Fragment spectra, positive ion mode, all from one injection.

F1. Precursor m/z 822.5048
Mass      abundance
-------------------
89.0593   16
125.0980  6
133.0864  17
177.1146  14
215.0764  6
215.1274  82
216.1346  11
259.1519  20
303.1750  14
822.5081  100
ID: Ion C37H76NO18+, likely [M+NH4]+ of C37H72O18; structure open. This scan alone may not settle the call. (p = 0.86). tR 242 s.
Candidates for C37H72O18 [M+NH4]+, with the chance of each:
16% O=C(O)CCCCCCCC(=O)OCCOCCOCCOCCOCCOCCOCCOCCOCCOCCOCCOCCOCCOCCO (in silico)
84% something else
Assigned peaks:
89.0593: C4H9O2+
177.1146: C11H15NO+•
215.0764: C6H15O8+
215.1274: C11H19O4+
303.1750: C22H23O+
822.5081: C37H76NO18+ (precursor)

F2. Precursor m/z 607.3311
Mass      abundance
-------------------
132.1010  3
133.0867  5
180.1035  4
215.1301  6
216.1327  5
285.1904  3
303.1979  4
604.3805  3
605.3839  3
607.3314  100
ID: Ion formula probably C29H51O13+. This scan alone may not settle the call. tR 231 s.

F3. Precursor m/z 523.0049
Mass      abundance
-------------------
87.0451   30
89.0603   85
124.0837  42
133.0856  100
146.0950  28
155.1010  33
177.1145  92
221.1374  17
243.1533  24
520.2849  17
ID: Small ions: 89.0603 C4H9O2+, 87.0451 C4H7O2+. Possible markers: 89.0603 (polyethylene glycol unit). No formula scored well. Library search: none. tR 227 s.

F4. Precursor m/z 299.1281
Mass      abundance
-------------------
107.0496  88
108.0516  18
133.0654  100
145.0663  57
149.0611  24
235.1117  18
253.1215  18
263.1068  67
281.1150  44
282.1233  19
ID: [M+H]+ of C18H18O4; best candidate, uncertain: Enterolactone, O=C1OCC(Cc2cccc(O)c2)C1Cc1cccc(O)c1. Class: Furanoid lignans. (p = 0.58). tR 237 s.
Candidates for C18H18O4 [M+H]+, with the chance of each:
58% Enterolactone, O=C1OCC(Cc2cccc(O)c2)C1Cc1cccc(O)c1
3% 3,4-bis[(4-hydroxyphenyl)methyl]oxolan-2-one, O=C1OCC(Cc2ccc(O)cc2)C1Cc1ccc(O)cc1
39% something else
Assigned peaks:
107.0496: C7H7O+
133.0654: C9H9O+
145.0663: C10H9O+
149.0611: C9H9O2+
235.1117: C17H15O+
263.1068: C18H15O2+

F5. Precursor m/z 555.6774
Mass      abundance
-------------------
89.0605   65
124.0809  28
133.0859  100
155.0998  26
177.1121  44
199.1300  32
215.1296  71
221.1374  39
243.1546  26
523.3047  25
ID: Small ions: 89.0605 C4H9O2+. Possible markers: 89.0605 (polyethylene glycol unit). No formula scored well. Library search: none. tR 231 s.

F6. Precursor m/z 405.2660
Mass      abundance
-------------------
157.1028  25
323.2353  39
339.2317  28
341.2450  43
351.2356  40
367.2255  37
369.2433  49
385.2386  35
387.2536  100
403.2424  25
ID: Ion formula probably C24H37O5+. This scan alone may not settle the call. tR 238 s.

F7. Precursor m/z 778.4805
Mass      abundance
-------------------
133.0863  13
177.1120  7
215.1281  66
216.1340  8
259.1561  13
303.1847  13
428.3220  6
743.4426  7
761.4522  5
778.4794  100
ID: Ion C35H72NO17+, likely [M+NH4]+ of C35H68O17; structure open. This scan alone may not settle the call. (p = 0.91). tR 239 s.
Candidates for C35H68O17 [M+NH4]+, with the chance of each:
18% O=C(O)CCCCCCCC(=O)OCCOCCOCCOCCOCCOCCOCCOCCOCCOCCOCCOCCOCCO (in silico)
82% something else
Assigned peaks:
177.1120: C8H17O4+
215.1281: C11H19O4+
259.1561: C13H23O5+
303.1847: C18H25NO3+•
743.4426: C35H67O16+
761.4522: C35H69O17+
778.4794: C35H72NO17+ (precursor)

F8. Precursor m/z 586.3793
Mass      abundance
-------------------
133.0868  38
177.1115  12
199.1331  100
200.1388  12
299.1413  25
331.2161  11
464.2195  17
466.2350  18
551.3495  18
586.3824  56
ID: Ion C27H56NO12+, likely [M+NH4]+ of C27H52O12; structure open. This scan alone may not settle the call. (p = 0.75). tR 246 s.
Assigned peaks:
199.1331: C11H19O3+
586.3824: C27H56NO12+ (precursor)

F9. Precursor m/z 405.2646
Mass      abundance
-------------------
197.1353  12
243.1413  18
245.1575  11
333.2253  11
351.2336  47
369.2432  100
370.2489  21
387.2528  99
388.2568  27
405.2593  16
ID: Ion C24H37O5+, likely [M+H]+ of C24H36O5; structure open. Class: Steroids and steroid derivatives. (p = 0.95). tR 243 s.
Candidates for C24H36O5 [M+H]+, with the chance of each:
19% 7beta-hydroxy-3,12-dioxo-5beta-cholan-24-oate, CC(CCC(=O)O)C1CCC2C3C(O)CC4CC(=O)CCC4(C)C3CC(=O)C12C
5% 3alpha-Hydroxy-1,7-dioxo-5beta-cholan-24-oic Acid, CC(CCC(=O)O)C1CCC2C3C(=O)CC4CC(O)CC(=O)C4(C)C3CCC12C
5% 6,7-diketolithocholic acid, CC(CCC(=O)O)C1CCC2C3C(=O)C(=O)C4CC(O)CCC4(C)C3CCC12C
3% 2beta,3beta-Dihydroxy-6-oxo-5alpha-chol-7-en-24-oic acid, CC(CCC(=O)O)C1CCC2C3=CC(=O)C4CC(O)C(O)CC4(C)C3CCC21C
68% something else
Assigned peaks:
351.2336: C24H31O2+
369.2432: C24H33O3+
387.2528: C24H35O4+

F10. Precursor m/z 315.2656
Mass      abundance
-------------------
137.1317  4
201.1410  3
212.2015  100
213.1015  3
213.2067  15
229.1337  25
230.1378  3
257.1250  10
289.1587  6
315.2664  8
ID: [M+H]+ of C17H34N2O3; best candidate, uncertain: 2-[3-(decanoylamino)propyl-dimethylazaniumyl]acetate, CCCCCCCCCC(=O)NCCC[N+](C)(C)CC(=O)[O-]. (p = 0.66). tR 240 s.
Candidates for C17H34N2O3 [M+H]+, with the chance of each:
66% 2-[3-(decanoylamino)propyl-dimethylazaniumyl]acetate, CCCCCCCCCC(=O)NCCC[N+](C)(C)CC(=O)[O-]
34% something else
Assigned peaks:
212.2015: C13H26NO+
315.2664: C17H35N2O3+ (precursor)

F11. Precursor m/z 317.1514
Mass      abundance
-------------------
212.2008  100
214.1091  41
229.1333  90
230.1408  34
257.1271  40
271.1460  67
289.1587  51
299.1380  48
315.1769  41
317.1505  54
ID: Ion formula probably C17H21N2O4+. This scan alone may not settle the call. tR 239 s.

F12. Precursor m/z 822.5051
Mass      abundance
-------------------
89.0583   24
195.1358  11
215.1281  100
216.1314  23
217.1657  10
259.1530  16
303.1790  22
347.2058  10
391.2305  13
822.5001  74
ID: No formula scored well. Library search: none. tR 241 s.

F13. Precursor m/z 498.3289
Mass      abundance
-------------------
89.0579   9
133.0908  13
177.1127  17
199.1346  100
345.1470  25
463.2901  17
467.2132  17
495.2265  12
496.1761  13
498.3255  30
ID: Ion formula probably C23H48NO10+. This scan alone may not settle the call. (p = 0.76). tR 242 s.
Assigned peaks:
177.1127: C8H17O4+
199.1346: C11H19O3+
463.2901: C23H43O9+
498.3255: C23H48NO10+ (precursor)

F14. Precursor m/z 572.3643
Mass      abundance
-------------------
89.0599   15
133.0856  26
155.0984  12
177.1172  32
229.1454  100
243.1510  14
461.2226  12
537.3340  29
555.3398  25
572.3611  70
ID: Mass differences fit NH3 to 555.3398. Small ions: 89.0599 C4H9O2+. Possible markers: 89.0599 (polyethylene glycol unit). No formula scored well. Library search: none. tR 244 s.

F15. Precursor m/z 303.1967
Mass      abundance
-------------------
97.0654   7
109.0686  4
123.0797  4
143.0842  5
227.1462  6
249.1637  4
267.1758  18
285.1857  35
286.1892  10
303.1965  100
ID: Ion formula C19H27O3+; adduct and structure open. This scan alone may not settle the call. (p = 0.98). tR 230 s.
Candidates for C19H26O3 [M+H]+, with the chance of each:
9% formestane, CC12CCC3C(CCC4=C(O)C(=O)CCC43C)C1CCC2=O
8% 4-Androsten-11beta-ol-3,17-dione, CC12CC(O)C3C(CCC4=CC(=O)CCC43C)C1CCC2=O
4% CCC12CC(O)C3C4CCC(=O)C=C4CCC3C1CCC2=O
4% 7-Keto-dehydroepiandrosterone, CC12CCC3C(C(=O)C=C4CC(O)CCC43C)C1CCC2=O
75% something else
Assigned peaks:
97.0654: C6H9O+
249.1637: C19H21+
267.1758: C19H23O+
285.1857: C19H25O2+
303.1965: C19H27O3+ (precursor)

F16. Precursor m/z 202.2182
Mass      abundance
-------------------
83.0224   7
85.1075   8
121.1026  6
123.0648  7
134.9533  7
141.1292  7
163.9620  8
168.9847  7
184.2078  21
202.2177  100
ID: Mass differences fit H2O to 184.2078. No formula scored well. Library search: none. tR 248 s.

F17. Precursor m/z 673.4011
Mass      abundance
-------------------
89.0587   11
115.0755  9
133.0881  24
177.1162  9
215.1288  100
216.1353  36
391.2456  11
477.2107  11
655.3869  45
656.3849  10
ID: Ion formula probably C31H61O15+. This scan alone may not settle the call. (p = 0.80). tR 236 s.
Assigned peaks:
115.0755: C6H11O2+
215.1288: C11H19O4+

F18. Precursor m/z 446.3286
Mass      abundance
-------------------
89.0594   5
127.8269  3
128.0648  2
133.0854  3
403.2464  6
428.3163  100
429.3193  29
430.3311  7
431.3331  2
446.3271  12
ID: Ion formula C27H44NO4+; adduct and structure open. This scan alone may not settle the call. (p = 0.95). tR 234 s.
Assigned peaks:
428.3163: C27H42NO3+
446.3271: C27H44NO4+ (precursor)

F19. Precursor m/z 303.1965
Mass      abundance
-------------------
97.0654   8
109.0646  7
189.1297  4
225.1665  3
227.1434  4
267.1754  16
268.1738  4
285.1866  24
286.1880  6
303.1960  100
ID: Ion formula C19H27O3+; adduct and structure open. This scan alone may not settle the call. (p = 0.97). tR 229 s.
Candidates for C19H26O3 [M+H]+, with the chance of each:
9% formestane, CC12CCC3C(CCC4=C(O)C(=O)CCC43C)C1CCC2=O
8% 4-Androsten-11beta-ol-3,17-dione, CC12CC(O)C3C(CCC4=CC(=O)CCC43C)C1CCC2=O
4% CCC12CC(O)C3C4CCC(=O)C=C4CCC3C1CCC2=O
4% 7-Keto-dehydroepiandrosterone, CC12CCC3C(C(=O)C=C4CC(O)CCC43C)C1CCC2=O
75% something else
Assigned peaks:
97.0654: C6H9O+
109.0646: C7H9O+
227.1434: C16H19O+
267.1754: C19H23O+
285.1866: C19H25O2+
303.1960: C19H27O3+ (precursor)

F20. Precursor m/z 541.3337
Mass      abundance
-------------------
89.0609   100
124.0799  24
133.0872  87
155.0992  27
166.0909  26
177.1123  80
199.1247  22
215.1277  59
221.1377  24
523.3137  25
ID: Small ions: 89.0609 C4H9O2+. Possible markers: 89.0609 (polyethylene glycol unit). No formula scored well. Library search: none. tR 230 s.

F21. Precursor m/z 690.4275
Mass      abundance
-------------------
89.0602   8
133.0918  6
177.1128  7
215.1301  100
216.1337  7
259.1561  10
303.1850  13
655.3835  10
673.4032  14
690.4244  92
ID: Mass differences fit NH3 to 673.4032. Small ions: 89.0602 C4H9O2+. Formula candidates: C35H61N3NaO9+, score 0.22. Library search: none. tR 236 s.

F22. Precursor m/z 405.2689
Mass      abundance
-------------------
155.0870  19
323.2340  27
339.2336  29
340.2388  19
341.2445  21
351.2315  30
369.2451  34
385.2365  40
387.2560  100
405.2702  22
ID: Small ions: 155.0870 C12H11+. No formula scored well. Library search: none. tR 240 s.

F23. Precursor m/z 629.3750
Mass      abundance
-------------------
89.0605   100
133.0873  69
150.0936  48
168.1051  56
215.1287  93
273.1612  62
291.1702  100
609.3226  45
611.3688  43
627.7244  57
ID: Ion formula probably C29H57O14+. This scan alone may not settle the call. Some main peaks are unassigned, so the spectrum may be mixed. tR 235 s.

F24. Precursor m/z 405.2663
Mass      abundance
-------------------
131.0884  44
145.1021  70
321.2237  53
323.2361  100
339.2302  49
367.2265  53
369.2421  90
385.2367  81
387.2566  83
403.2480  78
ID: Ion formula C24H37O5+; adduct and structure open. This scan alone may not settle the call. tR 237 s.

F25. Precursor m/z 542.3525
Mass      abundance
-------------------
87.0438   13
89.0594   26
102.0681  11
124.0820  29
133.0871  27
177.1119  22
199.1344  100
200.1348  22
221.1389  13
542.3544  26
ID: Ion formula probably C25H52NO11+. This scan alone may not settle the call. (p = 0.81). tR 243 s.
Assigned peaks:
87.0438: C4H7O2+
89.0594: C4H9O2+
177.1119: C8H17O4+
199.1344: C11H19O3+
221.1389: C10H21O5+
542.3544: C25H52NO11+ (precursor)

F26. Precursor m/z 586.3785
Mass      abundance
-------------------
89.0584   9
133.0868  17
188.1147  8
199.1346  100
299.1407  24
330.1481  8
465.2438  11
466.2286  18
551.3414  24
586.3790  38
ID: Ion C27H56NO12+, likely [M+NH4]+ of C27H52O12; structure open. This scan alone may not settle the call. (p = 0.75). tR 247 s.
Assigned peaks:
199.1346: C11H19O3+
551.3414: C27H51O11+
586.3790: C27H56NO12+ (precursor)

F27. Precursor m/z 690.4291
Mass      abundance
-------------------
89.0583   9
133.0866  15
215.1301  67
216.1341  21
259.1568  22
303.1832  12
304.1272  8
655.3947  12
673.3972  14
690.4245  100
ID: Ion formula probably C31H64NO15+. This ion alone may not settle the call. (p = 0.70). tR 238 s.
Assigned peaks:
215.1301: C14H17NO+•
259.1568: C16H21NO2+•
303.1832: C15H27O6+
304.1272: C24H16+•
655.3947: C31H59O14+
690.4245: C31H64NO15+ (precursor)

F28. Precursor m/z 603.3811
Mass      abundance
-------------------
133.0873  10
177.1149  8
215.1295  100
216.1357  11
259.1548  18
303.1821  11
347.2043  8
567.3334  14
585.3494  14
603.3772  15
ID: No formula scored well. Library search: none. tR 233 s.

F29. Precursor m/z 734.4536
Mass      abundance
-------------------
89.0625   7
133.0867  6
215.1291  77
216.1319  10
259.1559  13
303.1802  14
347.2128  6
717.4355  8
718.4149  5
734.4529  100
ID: Ion C33H68NO16+, likely [M+NH4]+ of C33H64O16; structure open. (p = 0.82). tR 237 s.
Assigned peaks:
215.1291: C11H19O4+
259.1559: C13H23O5+
303.1802: C15H27O6+
734.4529: C33H68NO16+ (precursor)

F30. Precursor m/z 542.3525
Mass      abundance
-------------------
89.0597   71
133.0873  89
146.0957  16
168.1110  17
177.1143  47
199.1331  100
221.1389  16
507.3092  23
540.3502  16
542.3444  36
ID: Ion formula probably C25H52NO11+. This scan alone may not settle the call. (p = 0.81). tR 242 s.
Assigned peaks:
89.0597: C4H9O2+
199.1331: C11H19O3+
221.1389: C10H21O5+

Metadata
Species: Homo sapiens
Instrument: maXis
Preparation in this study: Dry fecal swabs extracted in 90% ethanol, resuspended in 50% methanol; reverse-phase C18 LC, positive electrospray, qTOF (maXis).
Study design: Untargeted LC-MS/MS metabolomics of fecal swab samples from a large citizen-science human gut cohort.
Clinical group: unhealthy (not otherwise specified)
Extract: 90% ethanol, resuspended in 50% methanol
Material: feces
Dataset: AmericanGut3K dataset
Repository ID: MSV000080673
